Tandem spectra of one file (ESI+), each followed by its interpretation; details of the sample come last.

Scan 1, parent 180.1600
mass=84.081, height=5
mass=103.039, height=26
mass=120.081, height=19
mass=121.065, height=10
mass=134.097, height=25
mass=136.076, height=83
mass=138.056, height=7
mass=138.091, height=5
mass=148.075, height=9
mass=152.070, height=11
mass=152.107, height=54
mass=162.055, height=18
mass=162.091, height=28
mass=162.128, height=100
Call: No annotation. Elutes at 155 s.

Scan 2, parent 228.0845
mass=100.113, height=10 C6H14N+
mass=101.116, height=10
mass=115.087, height=8
mass=126.056, height=4 C6H8NO2+
mass=150.092, height=11
mass=152.071, height=7 C8H10NO2+ (loss of H5NaO3)
mass=168.102, height=4
mass=168.139, height=12
mass=182.119, height=8
mass=183.114, height=12
mass=196.058, height=100 C7H11NNaO4+ (loss of CH4O)
mass=210.114, height=8
mass=210.150, height=7
mass=228.085, height=17 precursor
Call: Likely formula C8H15NO5 ([M+Na]+, ion C8H15NNaO5+). Elutes at 96 s.

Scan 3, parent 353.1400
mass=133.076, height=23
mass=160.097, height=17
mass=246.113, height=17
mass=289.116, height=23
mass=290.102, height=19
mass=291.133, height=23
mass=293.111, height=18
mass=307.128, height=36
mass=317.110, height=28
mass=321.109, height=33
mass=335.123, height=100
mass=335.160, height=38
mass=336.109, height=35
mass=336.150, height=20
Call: Reads as metal adduct ion. Elutes at 153 s.

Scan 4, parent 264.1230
mass=85.029, height=5 C4H5O2+
mass=111.044, height=2 C6H7O2+
mass=126.055, height=2 C6H8NO2+
mass=128.071, height=2 C6H10NO2+
mass=140.071, height=3 C7H10NO2+
mass=160.112, height=3 C11H14N+
mass=169.050, height=2 C8H9O4+ (loss of C6H9N)
mass=214.107, height=3 C10H16NO4+ (loss of C4H2)
mass=218.118, height=5 C13H16NO2+ (loss of CH2O2)
mass=222.113, height=2 C12H16NO3+ (loss of C2H2O)
mass=232.118, height=2
mass=246.112, height=12 C14H16NO3+ (loss of H2O)
mass=246.150, height=1
mass=264.124, height=100 precursor
Call: The ion is C14H18NO4+. A better scan would help confirm this. Elutes at 121 s.

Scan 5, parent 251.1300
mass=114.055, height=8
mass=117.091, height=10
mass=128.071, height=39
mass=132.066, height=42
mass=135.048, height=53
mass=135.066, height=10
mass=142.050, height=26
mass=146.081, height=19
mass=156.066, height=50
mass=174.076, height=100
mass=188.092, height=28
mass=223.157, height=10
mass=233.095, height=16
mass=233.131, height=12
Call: Fragments with one fitting formula: 117.091 C6H13O2+. Elutes at 95 s.

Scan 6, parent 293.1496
mass=85.029, height=2 C4H5O2+
mass=108.081, height=2 C7H10N+
mass=111.044, height=1 C6H7O2+
mass=127.039, height=1 C6H7O3+
mass=129.055, height=1 C6H9O3+
mass=135.091, height=2 C8H11N2+
mass=136.076, height=2 C8H10NO+
mass=154.086, height=2 C8H12NO2+
mass=247.145, height=2 C14H19N2O2+ (loss of CH2O2)
mass=263.139, height=2 C14H19N2O3+ (loss of CH2O)
mass=275.103, height=2
mass=275.138, height=5
mass=276.121, height=1
mass=293.150, height=100 precursor
Call: The ion is C15H21N2O4+. Elutes at 136 s.

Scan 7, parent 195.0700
mass=75.044, height=27 C3H7O2+
mass=89.024, height=36 C3H5O3+
mass=89.060, height=4
mass=103.039, height=12 C4H7O3+ (loss of C3H8OS)
mass=121.050, height=5 C4H9O4+ (loss of C3H6S)
mass=131.070, height=100 C6H11O3+ (loss of CH4OS)
mass=135.048, height=7 C5H11O2S+ (loss of C2H4O2)
mass=135.081, height=2
mass=138.066, height=4
mass=149.097, height=2
mass=149.116, height=3
mass=163.042, height=8 C6H11O3S+ (loss of CH4O)
mass=167.082, height=6
mass=177.101, height=2
Call: Likely formula C7H14O4S ([M+H]+, ion C7H15O4S+). Elutes at 123 s.

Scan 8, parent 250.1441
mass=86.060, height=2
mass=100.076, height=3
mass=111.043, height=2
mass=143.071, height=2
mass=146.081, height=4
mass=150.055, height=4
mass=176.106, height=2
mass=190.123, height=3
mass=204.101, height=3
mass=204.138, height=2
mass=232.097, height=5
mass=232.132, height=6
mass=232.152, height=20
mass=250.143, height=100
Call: The ion is C14H20NO3+. Elutes at 149 s.

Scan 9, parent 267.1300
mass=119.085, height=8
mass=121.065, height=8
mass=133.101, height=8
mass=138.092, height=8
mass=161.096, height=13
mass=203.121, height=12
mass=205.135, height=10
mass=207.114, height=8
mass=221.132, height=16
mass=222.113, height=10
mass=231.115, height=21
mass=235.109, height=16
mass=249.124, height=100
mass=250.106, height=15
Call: Reads as calcium adduct ion (CaC10H27O3S+). Elutes at 133 s.

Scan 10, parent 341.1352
mass=87.044, height=17 C4H7O2+
mass=99.044, height=20 C5H7O2+
mass=105.070, height=28 C8H9+
mass=111.044, height=28 C6H7O2+
mass=122.097, height=22 C8H12N+
mass=277.114, height=19
mass=278.103, height=18 C14H16NO5+ (loss of CH5NO2)
mass=295.126, height=25
mass=305.109, height=22
mass=306.097, height=20 C15H16NO6+ (loss of H2O + NH3)
mass=323.123, height=63
mass=323.163, height=25
mass=324.110, height=36
mass=341.136, height=100 precursor
Call: The ion is C15H21N2O7+. A better scan would help confirm this. Elutes at 130 s.

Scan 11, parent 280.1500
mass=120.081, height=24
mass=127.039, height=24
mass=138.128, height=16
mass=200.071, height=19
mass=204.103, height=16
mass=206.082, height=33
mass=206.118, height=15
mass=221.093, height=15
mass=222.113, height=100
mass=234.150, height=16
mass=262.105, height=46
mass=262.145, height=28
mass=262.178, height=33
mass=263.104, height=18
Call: Fragments with one fitting formula: 138.128 C9H16N+. Elutes at 145 s.

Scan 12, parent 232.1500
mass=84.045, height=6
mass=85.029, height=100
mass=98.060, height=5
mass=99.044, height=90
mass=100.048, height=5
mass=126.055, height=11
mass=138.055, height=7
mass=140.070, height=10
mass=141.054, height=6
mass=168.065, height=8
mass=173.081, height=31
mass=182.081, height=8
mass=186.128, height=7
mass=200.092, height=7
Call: Fragments with one fitting formula: 84.045 C4H6NO+. Elutes at 132 s.

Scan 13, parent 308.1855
mass=83.049, height=5 C5H7O+
mass=96.045, height=9 C5H6NO+
mass=99.044, height=10 C5H7O2+
mass=110.060, height=4 C6H8NO+
mass=126.055, height=14 C6H8NO2+
mass=138.055, height=4 C7H8NO2+
mass=144.066, height=2 C6H10NO3+
mass=170.081, height=2 C8H12NO3+
mass=182.081, height=5 C9H12NO3+
mass=214.108, height=5 C10H16NO4+ (loss of C7H10)
mass=246.134, height=20
mass=276.145, height=3
mass=290.143, height=2
mass=308.186, height=100 precursor
Call: Best ion formula, uncertain: C17H26NO4+. A better scan would help confirm this. Elutes at 120 s.

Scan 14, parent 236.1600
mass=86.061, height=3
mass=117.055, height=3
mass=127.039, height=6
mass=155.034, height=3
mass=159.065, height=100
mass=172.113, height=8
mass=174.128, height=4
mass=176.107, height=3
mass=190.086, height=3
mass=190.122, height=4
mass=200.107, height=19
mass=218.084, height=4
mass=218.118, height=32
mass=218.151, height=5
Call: Unknown. Elutes at 139 s.

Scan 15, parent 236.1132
mass=109.029, height=3
mass=117.055, height=4 C5H9O3+
mass=121.076, height=6
mass=127.039, height=9 C6H7O3+
mass=155.034, height=4 C7H7O4+ (loss of C2H11NO2)
mass=157.050, height=3
mass=159.065, height=100 C7H11O4+ (loss of C2H7NO2)
mass=172.112, height=7
mass=174.128, height=4
mass=190.122, height=6
mass=200.107, height=20
mass=218.081, height=4
mass=218.118, height=32
mass=218.150, height=4
Call: Likely triacetin, CC(=O)OCC(COC(C)=O)OC(C)=O (C9H14O6, [M+NH4]+). Elutes at 144 s.
Ranked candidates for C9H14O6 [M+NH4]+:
  79% triacetin, CC(=O)OCC(COC(C)=O)OC(C)=O
  4% 1,1-diacetyloxypropan-2-yl acetate, CC(=O)OC(C)C(OC(C)=O)OC(C)=O
  17% something else

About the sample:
Source given for the study: environmental samples
Mass spectrometer: Q Exactive
Preparation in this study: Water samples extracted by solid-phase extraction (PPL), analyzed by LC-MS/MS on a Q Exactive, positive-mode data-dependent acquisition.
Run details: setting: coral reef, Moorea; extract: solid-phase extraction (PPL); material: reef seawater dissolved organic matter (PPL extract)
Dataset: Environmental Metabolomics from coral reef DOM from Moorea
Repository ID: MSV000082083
